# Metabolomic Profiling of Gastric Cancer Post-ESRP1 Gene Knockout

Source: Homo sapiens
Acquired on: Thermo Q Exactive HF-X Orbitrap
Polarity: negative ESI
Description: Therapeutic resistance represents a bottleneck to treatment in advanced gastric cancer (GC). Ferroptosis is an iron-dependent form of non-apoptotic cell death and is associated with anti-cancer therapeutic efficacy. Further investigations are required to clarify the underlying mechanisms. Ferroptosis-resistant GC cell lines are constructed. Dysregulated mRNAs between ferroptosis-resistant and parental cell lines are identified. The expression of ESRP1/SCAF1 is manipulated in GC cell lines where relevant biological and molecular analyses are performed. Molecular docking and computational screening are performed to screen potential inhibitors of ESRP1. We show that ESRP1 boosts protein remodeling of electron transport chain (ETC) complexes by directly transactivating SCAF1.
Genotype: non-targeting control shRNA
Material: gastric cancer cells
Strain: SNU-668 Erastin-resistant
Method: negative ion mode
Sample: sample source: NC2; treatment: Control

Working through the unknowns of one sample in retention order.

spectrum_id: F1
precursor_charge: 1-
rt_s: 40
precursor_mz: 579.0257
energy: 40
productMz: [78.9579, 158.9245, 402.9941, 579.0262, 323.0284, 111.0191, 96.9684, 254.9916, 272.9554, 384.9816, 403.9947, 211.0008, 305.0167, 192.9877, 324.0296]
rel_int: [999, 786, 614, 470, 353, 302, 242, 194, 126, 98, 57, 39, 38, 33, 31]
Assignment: [M-H]- of C15H22N2O18P2; probably Uridine 5'-diphosphoglucuronic acid, O=C(O)C1OC(OP(=O)(O)OP(=O)(O)OCC2OC(n3ccc(=O)[nH]c3=O)C(O)C2O)C(O)C(O)C1O or a near isomer. Likely class: Pyrimidine nucleotides. Confidence 0.90.
Structure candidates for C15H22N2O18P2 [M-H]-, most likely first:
90% Uridine 5'-diphosphoglucuronic acid, O=C(O)C1OC(OP(=O)(O)OP(=O)(O)OCC2OC(n3ccc(=O)[nH]c3=O)C(O)C2O)C(O)C(O)C1O
10% something else
Fragment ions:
579.0262 precursor
323.0284 C7H17O10P2-
111.0191 C4H3N2O2-
96.9684 H2O4P-
78.9579 O3P-

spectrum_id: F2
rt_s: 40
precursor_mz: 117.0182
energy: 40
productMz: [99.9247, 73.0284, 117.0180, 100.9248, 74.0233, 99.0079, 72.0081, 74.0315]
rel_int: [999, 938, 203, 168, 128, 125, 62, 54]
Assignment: Neutral losses: CO2 to 73.0284. The spectrum may be mixed.

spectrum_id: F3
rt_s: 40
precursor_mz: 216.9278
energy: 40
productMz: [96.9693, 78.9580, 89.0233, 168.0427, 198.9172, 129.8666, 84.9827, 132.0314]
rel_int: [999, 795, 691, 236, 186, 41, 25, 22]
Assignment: Neutral losses: H2O to 198.9172.

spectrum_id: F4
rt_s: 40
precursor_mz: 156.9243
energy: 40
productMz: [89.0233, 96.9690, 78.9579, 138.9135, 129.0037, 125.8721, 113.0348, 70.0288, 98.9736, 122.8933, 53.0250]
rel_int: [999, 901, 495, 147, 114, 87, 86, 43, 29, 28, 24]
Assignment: Reads as inorganic or metal-containing ion. Confidence 0.80.

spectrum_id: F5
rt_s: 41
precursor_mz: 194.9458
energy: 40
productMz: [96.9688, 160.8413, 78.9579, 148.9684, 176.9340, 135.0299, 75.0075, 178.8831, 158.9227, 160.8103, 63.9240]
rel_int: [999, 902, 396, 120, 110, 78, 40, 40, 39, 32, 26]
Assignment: Reads as inorganic or metal-containing ion. Confidence 0.80.

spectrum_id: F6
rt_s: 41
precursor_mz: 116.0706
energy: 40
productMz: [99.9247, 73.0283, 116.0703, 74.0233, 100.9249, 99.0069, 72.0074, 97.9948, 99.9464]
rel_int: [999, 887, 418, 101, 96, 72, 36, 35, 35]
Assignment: Ion C5H10NO2-, likely [M-H]- of C5H11NO2; structure open.

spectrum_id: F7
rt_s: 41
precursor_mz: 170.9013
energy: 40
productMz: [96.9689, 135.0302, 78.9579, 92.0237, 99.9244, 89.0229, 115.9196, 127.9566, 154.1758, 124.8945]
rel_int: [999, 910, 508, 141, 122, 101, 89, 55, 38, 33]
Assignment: Reads as inorganic or metal-containing ion. Confidence 0.80. The spectrum may be mixed.

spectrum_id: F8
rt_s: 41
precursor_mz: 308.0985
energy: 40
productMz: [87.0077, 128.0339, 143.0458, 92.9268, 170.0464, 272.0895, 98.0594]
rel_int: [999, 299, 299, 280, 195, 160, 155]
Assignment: Tentatively Aceneuramic acid, CC(=O)NC(C(O)CC(=O)C(=O)O)C(O)C(O)C(O)CO or a related isomer (C11H19NO9, [M-H]-). Likely class: Organooxygen compounds. Confidence 0.62.
Structure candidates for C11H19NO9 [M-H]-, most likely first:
30% N-acetylneuraminate, CC(=O)NC1C(O)CC(O)(C(=O)O)OC1C(O)C(O)CO
30% Aceneuramic acid, CC(=O)NC(C(O)CC(=O)C(=O)O)C(O)C(O)C(O)CO
4% CC(=O)NC1C(O)CC2(OC1C(O)C(O)CO)OC2(O)O
4% CN(C=O)C1C(O)CC(O)(C(=O)O)OC1C(O)C(O)CO
3% O=CCNC(C(O)CC(=O)C(=O)O)C(O)C(O)C(O)CO
29% something else
Fragment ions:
128.0339 C5H6NO3-
98.0594 C5H8NO-
87.0077 C3H3O3-

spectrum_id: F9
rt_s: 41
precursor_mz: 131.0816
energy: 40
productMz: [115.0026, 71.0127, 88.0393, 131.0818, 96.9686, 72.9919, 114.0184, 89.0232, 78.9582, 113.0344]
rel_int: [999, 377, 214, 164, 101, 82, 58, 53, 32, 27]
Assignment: Ion C5H11N2O2-, likely [M-H]- of C5H12N2O2; structure open. Some main peaks are unassigned, so the spectrum may be mixed. The spectrum may be mixed.

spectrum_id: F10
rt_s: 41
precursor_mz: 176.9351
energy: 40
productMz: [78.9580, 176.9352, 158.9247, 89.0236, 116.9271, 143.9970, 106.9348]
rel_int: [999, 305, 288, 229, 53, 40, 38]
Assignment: Reads as inorganic or metal-containing ion. This scan alone may not settle the call. Confidence 0.78.

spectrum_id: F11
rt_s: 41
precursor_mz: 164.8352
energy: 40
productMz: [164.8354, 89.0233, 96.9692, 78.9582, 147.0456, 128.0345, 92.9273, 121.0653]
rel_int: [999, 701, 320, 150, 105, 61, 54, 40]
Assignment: Reads as inorganic or metal-containing ion. This scan alone may not settle the call. Confidence 0.70. The spectrum may be mixed.

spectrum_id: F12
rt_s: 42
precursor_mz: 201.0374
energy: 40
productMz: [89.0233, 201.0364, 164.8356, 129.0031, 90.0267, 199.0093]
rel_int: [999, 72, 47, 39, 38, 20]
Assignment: Tentative composition C6H10NaO6-. Another ion of the same compound would help confirm this. Confidence 0.82.
Fragment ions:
201.0364 precursor
89.0233 C3H5O3-

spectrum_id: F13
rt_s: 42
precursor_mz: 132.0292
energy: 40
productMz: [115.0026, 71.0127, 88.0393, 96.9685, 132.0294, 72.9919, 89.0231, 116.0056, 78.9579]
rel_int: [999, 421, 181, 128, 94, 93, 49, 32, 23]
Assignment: Tentatively Aspartic acid, NC(CC(=O)O)C(=O)O or a related isomer (C4H7NO4, [M-H]-). Confidence 0.59.
Structure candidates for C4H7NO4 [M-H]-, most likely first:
48% Aspartic acid, NC(CC(=O)O)C(=O)O
9% 4-amino-2-hydroxy-4-oxobutanoic acid, NC(=O)CC(O)C(=O)O
43% something else
Fragment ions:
132.0294 precursor
115.0026 C4H3O4- (NH3 lost)
89.0231 C3H5O3- (HNCO lost)
88.0393 C3H6NO2- (CO2 lost)
72.9919 C2HO3- (C2H5NO lost)
71.0127 C3H3O2- (CH3NO2 lost)

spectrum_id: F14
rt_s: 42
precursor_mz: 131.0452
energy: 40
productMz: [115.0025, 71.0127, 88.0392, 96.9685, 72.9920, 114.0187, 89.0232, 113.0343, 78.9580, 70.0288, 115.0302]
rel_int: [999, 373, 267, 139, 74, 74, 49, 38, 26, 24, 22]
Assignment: Neutral losses: HNCO to 88.0392.

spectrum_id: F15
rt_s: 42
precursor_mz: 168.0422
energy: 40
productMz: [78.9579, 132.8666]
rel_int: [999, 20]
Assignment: Tentatively Demanyl phosphate, CN(C)CCOP(=O)(O)O (C4H12NO4P, [M-H]-). Likely class: Organic phosphoric acids and derivatives. Confidence 0.67.
Structure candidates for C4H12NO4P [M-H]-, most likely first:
67% Demanyl phosphate, CN(C)CCOP(=O)(O)O
33% something else
Fragment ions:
78.9579 O3P- (C4H11NO lost)

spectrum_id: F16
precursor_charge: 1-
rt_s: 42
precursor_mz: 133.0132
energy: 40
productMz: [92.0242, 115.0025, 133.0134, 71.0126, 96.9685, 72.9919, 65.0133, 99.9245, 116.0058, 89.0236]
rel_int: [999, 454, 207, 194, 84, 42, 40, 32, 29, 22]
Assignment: Ion formula C4H5O5-; adduct and structure open. Some main peaks are unassigned, so the spectrum may be mixed.
